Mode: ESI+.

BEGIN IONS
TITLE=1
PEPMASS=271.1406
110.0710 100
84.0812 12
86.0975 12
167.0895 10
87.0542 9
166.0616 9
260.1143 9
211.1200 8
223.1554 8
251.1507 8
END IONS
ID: C11H19N4O4+; most likely C11H18N4O4 as [M+H]+. No structure assigned. A better scan would help confirm this. Observed at 1.0 min.
Assigned peaks: 84.0812: C5H10N+; 110.0710: C5H8N3+; 166.0616: C7H8N3O2+

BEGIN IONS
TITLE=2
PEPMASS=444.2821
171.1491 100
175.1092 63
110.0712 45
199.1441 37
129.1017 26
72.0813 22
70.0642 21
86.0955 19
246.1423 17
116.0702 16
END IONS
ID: C20H38N5O6+; most likely C20H37N5O6 as [M+H]+. No structure assigned. Observed at 2.8 min.
Possible structures for C20H37N5O6 [M+H]+ (probability): CC(NC(=O)C(NC(=O)C(N)C(C)C)C(C)C)C(=O)NCC(=O)NC(C(=O)O)C(C)C (in silico) (0.19); not listed (0.81)
Assigned peaks: 70.0642: C4H8N+; 72.0813: C4H10N+; 86.0955: C5H12N+; 110.0712: C5H8N3+; 116.0702: C5H10NO2+; 129.1017: C6H13N2O+; 171.1491: C9H19N2O+; 199.1441: C10H19N2O2+

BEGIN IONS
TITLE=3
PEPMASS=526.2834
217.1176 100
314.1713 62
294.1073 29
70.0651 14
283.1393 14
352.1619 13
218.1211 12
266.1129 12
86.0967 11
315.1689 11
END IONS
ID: Small ions: 86.0967 C5H12N+, 70.0651 C4H8N+. No confident formula. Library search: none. Observed at 3.0 min.

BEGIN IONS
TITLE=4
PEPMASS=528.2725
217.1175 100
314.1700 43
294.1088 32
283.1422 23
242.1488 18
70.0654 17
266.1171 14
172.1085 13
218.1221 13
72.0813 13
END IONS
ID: Small ions: 172.1085 C7H14N3O2+, 70.0654 C4H8N+. No confident formula. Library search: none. Observed at 3.0 min.

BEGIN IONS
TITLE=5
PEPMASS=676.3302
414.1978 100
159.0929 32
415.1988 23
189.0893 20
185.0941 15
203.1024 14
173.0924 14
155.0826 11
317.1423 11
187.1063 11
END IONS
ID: C31H46N7O10+; most likely C31H45N7O10 as [M+H]+. No structure assigned. Likely class: Polypeptides. A better scan would help confirm this. Observed at 3.2 min.
Possible structures for C31H45N7O10 [M+H]+ (probability): CC(C)C(N)C(=O)NC(C(=O)NC(Cc1c[nH]c2ccccc12)C(=O)NC(CO)C(=O)N1CCCC1C(=O)NC(CO)C(=O)O)C(C)O (in silico) (0.16); not listed (0.84)
Assigned peaks: 173.0924: C7H13N2O3+; 185.0941: C11H11N3+•; 189.0893: C10H11N3O+•; 203.1024: C8H15N2O4+; 317.1423: C7H21N6O8+; 414.1978: C17H28N5O7+

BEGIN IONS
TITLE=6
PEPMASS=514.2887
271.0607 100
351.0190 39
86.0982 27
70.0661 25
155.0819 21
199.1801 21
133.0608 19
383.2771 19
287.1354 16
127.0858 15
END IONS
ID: Small ions: 155.0819 C7H11N2O2+. No confident formula. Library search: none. Observed at 3.3 min.

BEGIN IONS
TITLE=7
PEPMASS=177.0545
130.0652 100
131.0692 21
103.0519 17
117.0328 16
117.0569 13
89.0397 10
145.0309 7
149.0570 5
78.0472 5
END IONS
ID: Best ion formula, uncertain: C10H9O3+. May be an in-source fragment. Some main peaks are unassigned, so the spectrum may be mixed. Observed at 3.7 min.

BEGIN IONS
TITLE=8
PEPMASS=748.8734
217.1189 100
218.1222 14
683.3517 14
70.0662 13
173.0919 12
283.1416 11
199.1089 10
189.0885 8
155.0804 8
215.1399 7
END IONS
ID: Small ions: 173.0919 C7H13N2O3+. No confident formula. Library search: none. Observed at 3.7 min.

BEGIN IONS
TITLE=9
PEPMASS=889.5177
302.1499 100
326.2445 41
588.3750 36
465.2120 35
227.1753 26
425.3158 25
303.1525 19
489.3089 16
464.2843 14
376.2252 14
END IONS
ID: [M+H]+ of C47H68N8O9; a weak lead is CC(C)CC(N)C(=O)NC(CC(C)C)C(=O)NC(C(=O)NC(C(=O)NC(Cc1ccc(O)cc1)C(=O)N1CCCC1C(=O)NC(Cc1c[nH]c2ccccc12)C(=O)O)C(C)C)C(C)C or something close to it. Likely class: Polypeptides. Observed at 4.5 min.
Possible structures for C47H68N8O9 [M+H]+ (probability): CC(C)CC(N)C(=O)NC(CC(C)C)C(=O)NC(C(=O)NC(C(=O)NC(Cc1ccc(O)cc1)C(=O)N1CCCC1C(=O)NC(Cc1c[nH]c2ccccc12)C(=O)O)C(C)C)C(C)C (0.66); not listed (0.34)
Assigned peaks: 227.1753: C12H23N2O2+; 302.1499: C16H20N3O3+; 326.2445: C17H32N3O3+; 376.2252: C21H26N7+; 425.3158: C27H41N2O2+; 464.2843: C22H42NO9+; 489.3089: C27H37N8O+; 588.3750: C31H50N5O6+

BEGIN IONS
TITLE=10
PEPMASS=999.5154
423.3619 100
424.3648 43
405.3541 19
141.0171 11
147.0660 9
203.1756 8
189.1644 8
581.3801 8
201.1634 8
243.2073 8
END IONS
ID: Small ions: 147.0660 C7H7N4+. No confident formula. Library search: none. Observed at 5.3 min.

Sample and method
Species: Acinonyx jubatus
Mass spectrometer: maXis
Material: feces
Health: healthy
Title: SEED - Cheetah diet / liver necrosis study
